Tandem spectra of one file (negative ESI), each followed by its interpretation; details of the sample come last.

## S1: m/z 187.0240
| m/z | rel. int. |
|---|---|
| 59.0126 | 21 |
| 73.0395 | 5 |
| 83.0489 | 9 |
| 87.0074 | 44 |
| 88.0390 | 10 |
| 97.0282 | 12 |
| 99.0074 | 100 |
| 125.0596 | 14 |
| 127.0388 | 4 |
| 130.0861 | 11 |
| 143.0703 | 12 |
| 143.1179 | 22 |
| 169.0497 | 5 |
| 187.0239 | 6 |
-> Candidate ion formulas, none certain: C7H7O6- (score 0.85, explains 52%). If right, neutral C7H8O6, [M-H]-. Under C7H7O6-: fragments: 99.0074 C4H3O3-, 97.0282 C5H5O2-, 87.0074 C3H3O3-, 59.0126 C2H3O2-. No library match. The spectrum may be mixed. tR 259 s. CE 35.

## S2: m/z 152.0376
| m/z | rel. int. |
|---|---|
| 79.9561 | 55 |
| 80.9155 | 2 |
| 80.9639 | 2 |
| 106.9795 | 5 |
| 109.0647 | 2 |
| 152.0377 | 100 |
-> Candidate ion formulas, none certain: C4H10NO3S- (score 0.67, explains 66%). If right, neutral C4H11NO3S, [M-H]-. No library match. tR 263 s. CE 35.

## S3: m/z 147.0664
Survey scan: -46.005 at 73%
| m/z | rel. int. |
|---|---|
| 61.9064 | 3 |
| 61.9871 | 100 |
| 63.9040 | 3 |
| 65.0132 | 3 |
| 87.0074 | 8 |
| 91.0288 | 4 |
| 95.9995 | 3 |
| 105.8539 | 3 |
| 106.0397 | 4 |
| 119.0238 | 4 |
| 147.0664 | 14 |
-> The ion is C6H11O4-. Some main peaks are unassigned, so the spectrum may be mixed. tR 267 s. CE 35.

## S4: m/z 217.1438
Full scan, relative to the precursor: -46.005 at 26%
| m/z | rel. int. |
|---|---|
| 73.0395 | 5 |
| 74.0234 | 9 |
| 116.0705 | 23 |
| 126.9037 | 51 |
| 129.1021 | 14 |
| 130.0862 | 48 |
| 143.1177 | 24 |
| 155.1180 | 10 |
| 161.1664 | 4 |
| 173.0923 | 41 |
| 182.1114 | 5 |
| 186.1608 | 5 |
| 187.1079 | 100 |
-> Ion formula probably C11H21O4-. Some main peaks are unassigned, so the spectrum may be mixed. tR 295 s. CE 35.

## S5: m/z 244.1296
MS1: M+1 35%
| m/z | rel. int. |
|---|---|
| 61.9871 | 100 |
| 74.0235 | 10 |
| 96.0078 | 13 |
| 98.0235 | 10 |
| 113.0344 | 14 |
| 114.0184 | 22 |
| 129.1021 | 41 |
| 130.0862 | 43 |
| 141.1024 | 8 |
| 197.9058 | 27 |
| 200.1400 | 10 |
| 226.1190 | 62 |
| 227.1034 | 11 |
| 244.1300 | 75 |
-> Low-mass fragments fit 141.1024 C7H13N2O-, 130.0862 C6H12NO2-, 114.0184 C4H4NO3-, 113.0344 C4H5N2O2-, 98.0235 C4H4NO2-, 96.0078 C4H2NO2-, 74.0235 C2H4NO2-. Formula: undetermined. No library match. tR 296 s. CE 35.

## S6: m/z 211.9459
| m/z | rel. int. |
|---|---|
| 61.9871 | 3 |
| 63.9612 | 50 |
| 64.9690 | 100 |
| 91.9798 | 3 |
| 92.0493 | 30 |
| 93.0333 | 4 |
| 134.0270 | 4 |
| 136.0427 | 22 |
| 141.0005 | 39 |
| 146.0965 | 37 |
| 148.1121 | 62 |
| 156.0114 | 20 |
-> Formula: undetermined. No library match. The spectrum may be mixed. tR 299 s. CE 35.

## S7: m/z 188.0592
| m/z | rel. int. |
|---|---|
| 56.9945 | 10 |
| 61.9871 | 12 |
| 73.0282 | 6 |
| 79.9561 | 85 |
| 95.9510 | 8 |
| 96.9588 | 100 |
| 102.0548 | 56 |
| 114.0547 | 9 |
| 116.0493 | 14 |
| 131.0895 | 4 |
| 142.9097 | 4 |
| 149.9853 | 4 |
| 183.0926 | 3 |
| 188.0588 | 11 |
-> Low-mass fragments fit 116.0493 C8H6N-, 114.0547 C5H8NO2-. Formula: undetermined. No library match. tR 310 s. CE 35.

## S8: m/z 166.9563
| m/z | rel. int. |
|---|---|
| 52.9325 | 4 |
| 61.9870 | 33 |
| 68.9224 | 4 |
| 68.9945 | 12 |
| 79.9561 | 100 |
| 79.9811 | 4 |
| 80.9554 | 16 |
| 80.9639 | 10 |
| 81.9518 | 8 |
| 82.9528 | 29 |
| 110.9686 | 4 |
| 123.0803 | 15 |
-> Reads as inorganic or metal-containing ion. (p = 0.80). tR 323 s. CE 35.

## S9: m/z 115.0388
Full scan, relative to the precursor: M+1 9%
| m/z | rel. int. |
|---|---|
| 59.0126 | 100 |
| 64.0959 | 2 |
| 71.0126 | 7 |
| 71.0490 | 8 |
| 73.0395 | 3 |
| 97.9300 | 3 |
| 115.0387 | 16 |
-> Ion C5H7O3-, likely [M-H]- of C5H8O3; structure open. (p = 0.90). tR 347 s. CE 35.
Possible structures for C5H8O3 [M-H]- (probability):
- 5-oxopentanoate, O=CCCCC(=O)O 0.25
- other 0.75
Annotated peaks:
- 59.0126 C2H3O2- loss of C3H4O
- 71.0126 C3H3O2- loss of C2H4O
- 71.0490 C4H7O- loss of CO2
- 115.0387 C5H7O3- precursor

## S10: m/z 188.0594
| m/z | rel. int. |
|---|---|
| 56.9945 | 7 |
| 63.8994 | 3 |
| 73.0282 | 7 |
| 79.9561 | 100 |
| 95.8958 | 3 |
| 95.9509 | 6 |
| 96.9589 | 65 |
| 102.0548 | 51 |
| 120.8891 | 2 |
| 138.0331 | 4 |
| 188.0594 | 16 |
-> Formula: undetermined. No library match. tR 361 s. CE 35.

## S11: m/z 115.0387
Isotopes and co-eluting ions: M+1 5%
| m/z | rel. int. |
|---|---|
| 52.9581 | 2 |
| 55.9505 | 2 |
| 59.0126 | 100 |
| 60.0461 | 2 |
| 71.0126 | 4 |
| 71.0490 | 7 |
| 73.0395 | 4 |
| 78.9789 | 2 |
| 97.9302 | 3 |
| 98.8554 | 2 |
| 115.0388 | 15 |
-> Ion C5H7O3-, likely [M-H]- of C5H8O3; structure open. (p = 0.90). tR 369 s. CE 35.
Possible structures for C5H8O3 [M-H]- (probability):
- 5-oxopentanoate, O=CCCCC(=O)O 0.25
- other 0.75
Annotated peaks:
- 59.0126 C2H3O2- loss of C3H4O
- 71.0490 C4H7O- loss of CO2
- 115.0388 C5H7O3- precursor

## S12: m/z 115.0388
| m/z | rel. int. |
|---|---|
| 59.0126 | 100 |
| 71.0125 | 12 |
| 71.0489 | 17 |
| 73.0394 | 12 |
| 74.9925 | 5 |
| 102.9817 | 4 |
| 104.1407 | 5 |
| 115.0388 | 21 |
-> Ion C5H7O3-, likely [M-H]- of C5H8O3; structure open. (p = 0.89) The spectrum may be mixed. tR 431 s. CE 35.
Possible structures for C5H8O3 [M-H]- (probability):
- 5-oxopentanoate, O=CCCCC(=O)O 0.25
- other 0.75
Annotated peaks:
- 59.0126 C2H3O2- loss of C3H4O
- 71.0125 C3H3O2- loss of C2H4O
- 71.0489 C4H7O- loss of CO2
- 115.0388 C5H7O3- precursor

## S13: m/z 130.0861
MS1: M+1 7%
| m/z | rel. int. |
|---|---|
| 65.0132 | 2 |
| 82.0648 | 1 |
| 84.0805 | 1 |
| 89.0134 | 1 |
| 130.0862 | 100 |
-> The ion is C6H12NO2-. tR 449 s. CE 35.

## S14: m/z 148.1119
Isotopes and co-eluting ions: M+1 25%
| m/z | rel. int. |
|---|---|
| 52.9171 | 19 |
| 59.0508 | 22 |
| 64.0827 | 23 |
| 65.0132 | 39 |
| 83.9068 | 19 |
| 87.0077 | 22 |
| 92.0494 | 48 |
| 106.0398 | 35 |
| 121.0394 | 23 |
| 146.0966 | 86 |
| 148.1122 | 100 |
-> Ion C10H14N-, likely [M-H]- of C10H15N; structure open. tR 464 s. CE 35.

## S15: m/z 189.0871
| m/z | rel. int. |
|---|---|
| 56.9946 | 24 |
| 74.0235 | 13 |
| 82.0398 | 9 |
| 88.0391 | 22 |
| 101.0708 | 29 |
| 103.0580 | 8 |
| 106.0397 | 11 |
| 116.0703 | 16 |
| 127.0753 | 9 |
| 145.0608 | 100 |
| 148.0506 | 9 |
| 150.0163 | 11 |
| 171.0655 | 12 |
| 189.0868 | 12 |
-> Ion formula probably C7H13N2O4-. (p = 0.61). tR 469 s. CE 35.
Possible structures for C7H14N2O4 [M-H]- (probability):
- H-thr-ala-oh, CC(NC(=O)C(N)C(C)O)C(=O)O 0.25
- alanyl-threonine, CC(N)C(=O)NC(C(=O)O)C(C)O 0.12
- 2-(3-aminopropanoylamino)-3-hydroxybutanoic acid, CC(O)C(NC(=O)CCN)C(=O)O 0.06
- other 0.57
Annotated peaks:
- 74.0235 C2H4NO2-
- 88.0391 C3H6NO2-
- 101.0708 C4H9N2O- loss of C3H4O3
- 116.0703 C5H10NO2- loss of C2H3NO2
- 145.0608 C5H9N2O3- loss of C2H4O
- 189.0868 C7H13N2O4- precursor

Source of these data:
Mass spectrometer: Q Exactive
Study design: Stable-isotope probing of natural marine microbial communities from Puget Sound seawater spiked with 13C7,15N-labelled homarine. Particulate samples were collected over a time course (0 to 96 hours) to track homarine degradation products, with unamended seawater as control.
Latitude and longitude as deposited: 48.15 N, 123.01 W
Material: marine particulate matter on filter
Dose: 90 nM
Method: HILIC negative mode DDA
Setting: Puget Sound seawater, 8 m depth, summer
Treatment: 13C7,15N-labelled homarine
Time: 96 hours
Title: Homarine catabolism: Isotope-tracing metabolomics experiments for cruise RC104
